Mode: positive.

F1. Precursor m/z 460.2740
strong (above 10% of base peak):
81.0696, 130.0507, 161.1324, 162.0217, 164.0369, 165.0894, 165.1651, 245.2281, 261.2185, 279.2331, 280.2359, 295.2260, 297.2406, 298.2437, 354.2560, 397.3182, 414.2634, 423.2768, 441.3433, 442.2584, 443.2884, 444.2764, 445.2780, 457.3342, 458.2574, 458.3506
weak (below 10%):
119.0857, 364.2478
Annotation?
The ion is C23H42NO6S+. This scan alone may not settle the call. tR 6.7 min.

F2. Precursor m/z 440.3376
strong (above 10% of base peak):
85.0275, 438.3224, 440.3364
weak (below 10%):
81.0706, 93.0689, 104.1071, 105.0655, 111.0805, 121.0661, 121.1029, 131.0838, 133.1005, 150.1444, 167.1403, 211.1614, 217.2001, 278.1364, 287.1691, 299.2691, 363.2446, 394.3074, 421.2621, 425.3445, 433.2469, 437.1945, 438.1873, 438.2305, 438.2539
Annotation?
Tentative composition C25H46NO5+. tR 6.7 min.

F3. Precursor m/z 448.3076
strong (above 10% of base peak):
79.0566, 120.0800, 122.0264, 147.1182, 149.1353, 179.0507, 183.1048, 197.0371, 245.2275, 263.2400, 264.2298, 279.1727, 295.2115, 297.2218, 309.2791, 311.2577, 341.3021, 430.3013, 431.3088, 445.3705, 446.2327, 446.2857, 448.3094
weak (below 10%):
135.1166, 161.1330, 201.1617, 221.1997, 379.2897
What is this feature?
Tentative composition C23H46NO5S+. This scan alone may not settle the call. tR 6.7 min.

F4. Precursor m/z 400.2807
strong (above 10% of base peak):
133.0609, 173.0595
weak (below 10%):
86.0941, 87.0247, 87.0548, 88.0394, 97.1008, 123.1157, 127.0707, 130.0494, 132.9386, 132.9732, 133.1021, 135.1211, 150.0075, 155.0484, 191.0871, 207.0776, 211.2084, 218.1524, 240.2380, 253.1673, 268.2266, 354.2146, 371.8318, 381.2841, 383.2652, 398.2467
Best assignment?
Likely CCCCCCCCCCCCCC(=O)NCC(=O)NC(CC(N)=O)C(=O)O or a close isomer (C20H37N3O5, [M+H]+). Likely class: Carboxylic acids and derivatives. Estimated probability 0.71. tR 6.8 min.
Peaks: m/z 87.0548 C3H7N2O+ | m/z 88.0394 C3H6NO2+ | m/z 133.0609 C4H9N2O3+ | m/z 155.0484 C11H7O+ | m/z 173.0595 C11H9O2+ | m/z 268.2266 C16H30NO2+
Ranked candidates for C20H37N3O5 [M+H]+: CCCCCCCCCCCCCC(=O)NCC(=O)NC(CC(N)=O)C(=O)O (71%) | not listed (29%)

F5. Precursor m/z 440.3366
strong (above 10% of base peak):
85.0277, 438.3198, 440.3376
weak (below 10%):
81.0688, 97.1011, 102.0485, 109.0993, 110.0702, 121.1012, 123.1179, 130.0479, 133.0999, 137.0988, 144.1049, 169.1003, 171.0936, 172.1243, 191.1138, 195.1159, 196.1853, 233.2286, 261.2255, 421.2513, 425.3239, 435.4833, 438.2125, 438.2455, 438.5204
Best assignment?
Tentative composition C25H46NO5+. tR 6.8 min.

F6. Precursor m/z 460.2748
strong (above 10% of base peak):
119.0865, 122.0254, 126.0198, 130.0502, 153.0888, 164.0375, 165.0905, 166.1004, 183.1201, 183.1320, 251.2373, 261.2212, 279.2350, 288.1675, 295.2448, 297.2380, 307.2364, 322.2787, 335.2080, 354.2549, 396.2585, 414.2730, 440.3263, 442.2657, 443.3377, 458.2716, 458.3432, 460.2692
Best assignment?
Tentative composition C23H42NO6S+. This scan alone may not settle the call. tR 6.8 min.

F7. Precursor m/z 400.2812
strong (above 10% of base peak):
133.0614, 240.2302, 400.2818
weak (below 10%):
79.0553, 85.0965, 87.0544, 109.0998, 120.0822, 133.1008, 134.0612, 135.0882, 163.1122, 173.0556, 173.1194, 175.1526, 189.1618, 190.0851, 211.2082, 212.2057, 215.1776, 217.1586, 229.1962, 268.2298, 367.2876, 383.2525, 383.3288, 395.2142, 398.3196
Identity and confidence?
[M+H]+ of C20H37N3O5; a weak lead is CCCCCCCCCCCCCC(=O)NCC(=O)NC(CC(N)=O)C(=O)O or something close to it. This scan alone may not settle the call. Estimated probability 0.66. tR 6.8 min.
Peaks: m/z 87.0544 C3H7N2O+ | m/z 133.0614 C4H9N2O3+ | m/z 133.1008 C10H13+ | m/z 163.1122 C11H15O+ | m/z 173.0556 C6H9N2O4+ | m/z 229.1962 C17H25+ | m/z 383.2525 C20H35N2O5+ loss of NH3 | m/z 400.2818 precursor
Ranked candidates for C20H37N3O5 [M+H]+: CCCCCCCCCCCCCC(=O)NCC(=O)NC(CC(N)=O)C(=O)O (66%) | not listed (34%)

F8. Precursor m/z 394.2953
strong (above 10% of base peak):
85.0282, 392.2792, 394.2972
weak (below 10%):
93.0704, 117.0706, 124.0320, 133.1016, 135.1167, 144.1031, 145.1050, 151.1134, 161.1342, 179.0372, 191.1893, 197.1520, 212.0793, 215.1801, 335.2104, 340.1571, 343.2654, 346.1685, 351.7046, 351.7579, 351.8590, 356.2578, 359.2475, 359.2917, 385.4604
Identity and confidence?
Tentative composition C23H40NO4+. tR 6.8 min.

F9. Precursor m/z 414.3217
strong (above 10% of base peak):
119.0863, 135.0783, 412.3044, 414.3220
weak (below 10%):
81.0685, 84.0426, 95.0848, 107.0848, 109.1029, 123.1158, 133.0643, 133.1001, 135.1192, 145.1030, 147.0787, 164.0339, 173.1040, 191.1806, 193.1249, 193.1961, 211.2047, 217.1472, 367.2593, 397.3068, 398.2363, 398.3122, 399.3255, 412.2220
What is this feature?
Tentative composition C23H44NO5+. This ion alone may not settle the call. tR 6.8 min.

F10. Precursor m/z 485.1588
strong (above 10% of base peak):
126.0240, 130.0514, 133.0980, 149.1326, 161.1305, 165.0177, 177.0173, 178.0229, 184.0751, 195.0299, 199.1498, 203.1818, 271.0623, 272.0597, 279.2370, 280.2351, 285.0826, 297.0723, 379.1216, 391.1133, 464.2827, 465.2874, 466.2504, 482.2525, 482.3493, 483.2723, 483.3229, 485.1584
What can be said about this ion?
Low-mass fragments fit 149.1326 C11H17+. tR 6.8 min.

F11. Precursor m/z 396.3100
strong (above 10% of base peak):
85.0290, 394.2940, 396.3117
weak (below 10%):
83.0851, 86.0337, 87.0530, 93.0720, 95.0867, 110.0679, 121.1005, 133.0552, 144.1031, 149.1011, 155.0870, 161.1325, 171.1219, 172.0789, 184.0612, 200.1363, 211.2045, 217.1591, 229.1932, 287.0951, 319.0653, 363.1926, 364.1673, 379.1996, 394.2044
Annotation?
The ion is C23H42NO4+. tR 6.8 min.

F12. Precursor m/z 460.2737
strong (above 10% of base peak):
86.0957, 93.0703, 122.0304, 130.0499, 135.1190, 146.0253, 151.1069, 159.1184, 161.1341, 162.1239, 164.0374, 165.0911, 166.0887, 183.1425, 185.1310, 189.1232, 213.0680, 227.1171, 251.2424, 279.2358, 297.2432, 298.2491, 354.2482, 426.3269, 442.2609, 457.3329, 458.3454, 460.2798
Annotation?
Tentative composition C23H42NO6S+. This scan alone may not settle the call. tR 6.8 min.

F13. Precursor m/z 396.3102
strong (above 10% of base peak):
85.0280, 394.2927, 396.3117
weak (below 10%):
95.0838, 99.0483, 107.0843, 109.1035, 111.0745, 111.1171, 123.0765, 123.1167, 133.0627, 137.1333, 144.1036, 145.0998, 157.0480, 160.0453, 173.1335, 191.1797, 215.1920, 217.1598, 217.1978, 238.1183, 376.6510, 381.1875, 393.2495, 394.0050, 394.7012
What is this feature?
Tentative composition C23H42NO4+. tR 6.8 min.

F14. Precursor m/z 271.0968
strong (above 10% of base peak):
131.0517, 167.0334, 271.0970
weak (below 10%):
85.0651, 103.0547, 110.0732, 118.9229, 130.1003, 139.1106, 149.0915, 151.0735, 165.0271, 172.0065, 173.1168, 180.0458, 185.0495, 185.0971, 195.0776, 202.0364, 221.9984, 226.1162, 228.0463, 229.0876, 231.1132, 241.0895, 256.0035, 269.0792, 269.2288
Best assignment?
[M+H]+ of C16H14O4; a weak lead is Alpinetin, COc1cc(O)cc2c1C(=O)CC(c1ccccc1)O2 or something close to it. tR 6.8 min.

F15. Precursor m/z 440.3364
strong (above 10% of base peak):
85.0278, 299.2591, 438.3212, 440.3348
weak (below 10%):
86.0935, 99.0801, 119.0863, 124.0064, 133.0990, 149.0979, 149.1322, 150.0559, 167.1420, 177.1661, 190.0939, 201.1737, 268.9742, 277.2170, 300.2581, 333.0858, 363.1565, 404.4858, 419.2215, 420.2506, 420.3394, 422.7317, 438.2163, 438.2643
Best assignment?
Tentative composition C25H46NO5+. tR 6.8 min.

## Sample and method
Species: Mus musculus
Acquired on: maXis
Study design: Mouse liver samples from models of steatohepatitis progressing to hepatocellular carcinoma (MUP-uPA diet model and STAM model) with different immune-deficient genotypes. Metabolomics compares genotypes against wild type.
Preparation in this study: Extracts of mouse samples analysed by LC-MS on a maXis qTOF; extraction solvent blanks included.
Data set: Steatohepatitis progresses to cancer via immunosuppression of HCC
